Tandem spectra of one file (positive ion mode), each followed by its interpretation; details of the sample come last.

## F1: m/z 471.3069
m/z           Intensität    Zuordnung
81.070        0.053         C6H9+
84.081        0.057         C5H10N+
102.091       1.000         C5H12NO+
123.117       0.156         C9H15+
128.107       0.040         C7H14NO+
184.170       0.042         C11H22NO+
471.307       0.476         C24H43N2O7+ (precursor)
Call: Best ion formula, uncertain: C24H43N2O7+. Eluted at 7.6 min.

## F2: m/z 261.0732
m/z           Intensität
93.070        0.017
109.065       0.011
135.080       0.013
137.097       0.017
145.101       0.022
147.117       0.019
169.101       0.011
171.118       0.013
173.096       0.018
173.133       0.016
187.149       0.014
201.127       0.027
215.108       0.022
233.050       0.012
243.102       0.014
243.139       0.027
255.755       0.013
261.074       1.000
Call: Best ion formula, uncertain: C12H14NaO5+. A better scan would help confirm this. Eluted at 7.6 min.

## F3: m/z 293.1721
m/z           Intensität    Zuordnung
107.086       0.016         C8H11+ loss of C7H15NaO4
109.065       0.014         C7H9O+ loss of C8H17NaO3
109.102       0.022         C8H13+ loss of C7H13NaO4
111.005       0.027         C3H4NaO3+ loss of C12H22O
123.080       0.048         C8H11O+ loss of C7H15NaO3
145.101       0.016         C11H13+ loss of C4H13NaO4
149.071       0.016
150.074       0.033
159.117       0.030         C12H15+ loss of C3H11NaO4
187.148       0.017         C14H19+ loss of CH7NaO4
189.127       0.014         C13H17O+ loss of C2H9NaO3
205.156       0.238         C12H22NaO+ loss of C3H4O3
229.158       0.015
231.173       0.057         C14H24NaO+ loss of CH2O3
247.167       0.062         C14H24NaO2+ loss of CH2O2
275.162       0.205         C15H24NaO3+ loss of H2O
276.179       0.178
293.172       1.000         C15H26NaO4+ (precursor)
Call: Ion C15H26NaO4+, likely [M+Na]+ of C15H26O4; structure open. Eluted at 7.6 min.

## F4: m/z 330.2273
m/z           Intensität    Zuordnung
85.065        0.036
87.044        0.177         C4H7O2+
91.054        1.000         C7H7+
95.049        0.032
103.039       0.078         C4H7O3+
107.086       0.028
117.055       0.383         C5H9O3+
123.080       0.064         C8H11O+
131.070       0.082         C6H11O3+ loss of C11H21NO2
135.065       0.152         C5H11O4+ loss of C12H21NO
193.123       0.040
217.123       0.040         C14H17O2+ loss of C3H15NO3
229.183       0.029
235.133       0.178         C14H19O3+ loss of C3H13NO2
253.144       0.212         C14H21O4+ loss of C3H11NO
312.196       0.050
Call: Ion C17H32NO5+, likely [M+NH4]+ of C17H28O5; structure open. A better scan would help confirm this. Eluted at 7.6 min.

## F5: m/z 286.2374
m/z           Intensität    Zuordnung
81.070        0.031
91.054        0.031
99.044        1.000         C5H7O2+ loss of C11H25NO
100.047       0.039
123.080       0.028
145.101       0.022
147.117       0.031
155.106       0.024
163.148       0.030
205.158       0.136         C14H21O+ loss of C2H11NO2
223.169       0.169         C14H23O2+ loss of C2H9NO
245.178       0.081
250.114       0.028
251.164       0.025
259.175       0.081
268.180       0.104
269.175       0.023
286.238       0.162         C16H32NO3+ (precursor)
Call: Best ion formula, uncertain: C16H32NO3+. A better scan would help confirm this. Eluted at 7.6 min.

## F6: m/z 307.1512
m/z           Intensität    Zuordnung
81.070        0.025         C6H9+
107.086       0.028         C8H11+
109.065       0.029         C7H9O+ loss of C8H15NaO4
119.086       0.026         C9H11+ loss of C6H13NaO5
123.042       0.074         C5H8NaO2+ loss of C10H16O3
123.080       0.053         C8H11O+ loss of C7H13NaO4
151.075       0.028         C9H11O2+ loss of C6H13NaO3
159.117       0.029         C12H15+ loss of C3H9NaO5
161.096       0.028         C11H13O+ loss of C4H11NaO4
187.113       0.024         C13H15O+ loss of C2H9NaO4
193.084       0.167         C9H14NaO3+ loss of C6H10O2
207.099       0.045         C10H16NaO3+ loss of C5H8O2
261.147       0.047
271.169       0.049
275.125       0.561         C14H20NaO4+ loss of CH4O
289.145       0.043
289.179       0.072
307.152       1.000         C15H24NaO5+ (precursor)
Call: Best ion formula, uncertain: C15H24NaO5+. A better scan would help confirm this. Eluted at 7.6 min.
Chance of each structure for C15H24O5 [M+Na]+: 0.28 Dihydroartemisinin, CC1CCC2C(C)C(O)OC3OC4(C)CCC1C32OO4; 0.12 CC1CCC2C(C)C(O)OC3OCC4(C)CC1C32OO4; 0.10 CC(C=O)C1CCC(C)C2CCC3(C)OOC12C(O)O3; 0.03 CC1C(O)OC2OC3(C)CCC4(C)CCCC1C24OO3; 0.03 CC1CCC2C(C)C(O)OC3OC4(C)OC32C1CC4O; 0.44 not listed

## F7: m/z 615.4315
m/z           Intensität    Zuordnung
75.045        0.136         C3H7O2+
87.044        0.100         C4H7O2+
89.060        0.499         C4H9O2+
97.065        0.065         C6H9O+
99.081        0.091         C6H11O+
101.060       0.328         C5H9O2+
103.075       1.000         C5H11O2+
115.075       0.276         C6H11O2+
117.091       0.391         C6H13O2+
133.086       0.193         C6H13O3+
147.102       0.240         C7H15O3+
161.117       0.245         C8H17O3+
173.118       0.073         C9H17O3+
175.133       0.084         C9H19O3+
191.128       0.071         C9H19O4+
205.144       0.067         C10H21O4+
447.347       0.158
448.351       0.059
Call: Ion C30H63O12+, likely [M+H]+ of C30H62O12; structure open. Class: Organooxygen compounds. Eluted at 7.8 min.

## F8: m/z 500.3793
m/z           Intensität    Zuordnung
99.081        0.039
101.096       0.034
115.075       0.095         C6H11O2+
117.091       1.000         C6H13O2+
175.133       0.396         C9H19O3+
233.175       0.143         C12H25O4+
251.186       0.027
291.217       0.027
309.227       0.026
447.347       0.083
448.352       0.027
483.353       0.059         C24H51O9+ loss of NH3
Call: Likely PPG (8), CC(O)COC(C)COC(C)COC(C)COC(C)COC(C)COC(C)COC(C)CO (C24H50O9, [M+NH4]+). Class: Organooxygen compounds. Eluted at 7.8 min.
Chance of each structure for C24H50O9 [M+NH4]+: 0.77 PPG (8), CC(O)COC(C)COC(C)COC(C)COC(C)COC(C)COC(C)COC(C)CO; 0.05 OCCCOCCCOCCCOCCCOCCCOCCCOCCCOCCCO; 0.04 CC(O)COC(C)COC(C)COC(C)COCC(C)OCC(C)OCC(C)OCC(C)O; 0.14 not listed

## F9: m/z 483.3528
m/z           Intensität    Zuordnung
99.080        0.036
101.096       0.034
115.075       0.096         C6H11O2+
117.091       1.000         C6H13O2+
135.101       0.021
175.133       0.291         C9H19O3+
233.175       0.067         C12H25O4+
251.186       0.020
447.347       0.115
448.351       0.039
Call: Tentatively PPG (8), CC(O)COC(C)COC(C)COC(C)COC(C)COC(C)COC(C)COC(C)CO (C24H50O9, [M+H]+). Class: Organooxygen compounds. Eluted at 7.8 min.
Chance of each structure for C24H50O9 [M+H]+: 0.62 PPG (8), CC(O)COC(C)COC(C)COC(C)COC(C)COC(C)COC(C)COC(C)CO; 0.06 CC(O)COC(C)COC(C)COC(C)COCC(C)OCC(C)OCC(C)OCC(C)O; 0.06 OCCCOCCCOCCCOCCCOCCCOCCCOCCCOCCCO; 0.26 not listed

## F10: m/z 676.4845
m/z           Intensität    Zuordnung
75.044        0.120         C3H7O2+
87.044        0.111         C4H7O2+
89.060        0.759         C4H9O2+
99.081        0.103         C6H11O+
101.060       0.372         C5H9O2+
101.096       0.058         C6H13O+
103.075       1.000         C5H11O2+
115.076       0.297         C6H11O2+
117.091       0.315         C6H13O2+
133.086       0.353         C6H13O3+
147.102       0.413         C7H15O3+
161.117       0.302         C8H17O3+
173.117       0.140         C9H17O3+
175.134       0.100         C9H19O3+
191.128       0.142         C9H19O4+
205.143       0.146         C10H21O4+
219.159       0.110         C11H23O4+
447.349       0.134
Call: Ion C32H70NO13+, likely [M+NH4]+ of C32H66O13; structure open. Eluted at 7.8 min.

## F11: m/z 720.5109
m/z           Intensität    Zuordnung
75.044        0.088         C3H7O2+
87.044        0.149         C4H7O2+
89.060        1.000         C4H9O2+
99.081        0.107         C6H11O+
101.060       0.388         C5H9O2+
103.075       0.885         C5H11O2+
113.060       0.068         C6H9O2+
115.075       0.283         C6H11O2+
117.091       0.283         C6H13O2+
133.086       0.470         C6H13O3+
147.102       0.521         C7H15O3+
161.117       0.269         C8H17O3+
173.117       0.149         C9H17O3+
175.133       0.094         C9H19O3+
183.138       0.156         C11H19O2+
191.128       0.135         C9H19O4+
205.144       0.124         C10H21O4+
447.348       0.093
Call: Best ion formula, uncertain: C34H74NO14+. Eluted at 7.8 min.

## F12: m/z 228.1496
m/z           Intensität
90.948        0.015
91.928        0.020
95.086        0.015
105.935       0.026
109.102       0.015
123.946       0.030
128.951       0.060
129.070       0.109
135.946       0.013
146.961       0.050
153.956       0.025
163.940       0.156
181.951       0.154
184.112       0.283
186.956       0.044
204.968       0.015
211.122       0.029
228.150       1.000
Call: Best ion formula, uncertain: C14H18N3+. Eluted at 7.9 min.

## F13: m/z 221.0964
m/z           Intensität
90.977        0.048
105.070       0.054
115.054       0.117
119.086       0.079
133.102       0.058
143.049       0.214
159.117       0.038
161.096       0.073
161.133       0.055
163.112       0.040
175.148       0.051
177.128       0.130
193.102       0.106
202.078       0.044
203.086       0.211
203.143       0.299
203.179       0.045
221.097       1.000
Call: Ion C16H13O+, likely [M+H]+ of C16H12O; structure open. Eluted at 7.9 min.

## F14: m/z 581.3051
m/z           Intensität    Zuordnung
145.074       0.031         C7H10N2Na+
197.115       0.023         C9H18NaO3+
233.054       0.040         C9H10N2NaO4+
255.157       0.137         C12H24NaO4+
271.151       0.008
273.167       0.024         C12H26NaO5+
291.095       0.019         C12H16N2NaO5+
305.146       0.033         C14H22N2NaO4+
313.198       0.109
331.208       0.020         C15H32NaO6+
349.138       0.048         C15H22N2NaO6+
421.232       0.072         C20H34N2NaO6+ loss of C7H12O4
447.210       0.025         C21H32N2NaO7+ loss of C6H14O3
465.219       0.031         C21H34N2NaO8+ loss of C6H12O2
479.273       0.027         C23H40N2NaO7+ loss of C4H6O3
505.252       0.012         C24H38N2NaO8+ loss of C3H8O2
523.265       0.011
581.305       1.000         C27H46N2NaO10+ (precursor)
Call: Best ion formula, uncertain: C27H46N2NaO10+. Eluted at 7.9 min.

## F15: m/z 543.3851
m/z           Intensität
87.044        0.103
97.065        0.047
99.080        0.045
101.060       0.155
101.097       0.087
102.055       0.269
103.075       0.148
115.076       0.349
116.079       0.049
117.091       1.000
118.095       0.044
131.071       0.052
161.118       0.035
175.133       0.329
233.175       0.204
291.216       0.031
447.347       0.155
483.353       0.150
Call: Ranked ion formulas (unconfirmed): C25H55N2O10+ (score 0.08, explains 83%). By mass alone: 131.071 C6H11O3+, 117.091 C6H13O2+, 115.076 C6H11O2+, 103.075 C5H11O2+, 102.055 C4H8NO2+, 101.097 C6H13O+, 101.060 C5H9O2+, 87.044 C4H7O2+. Eluted at 8.0 min.

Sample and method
Source: Pseudo-nitzschia subpacifica
Instrument: Q-Exactive
Material: culture dissolved organic matter
Extract: unfiltered
Dataset: Pseudonitzschia Metabolomes
MassIVE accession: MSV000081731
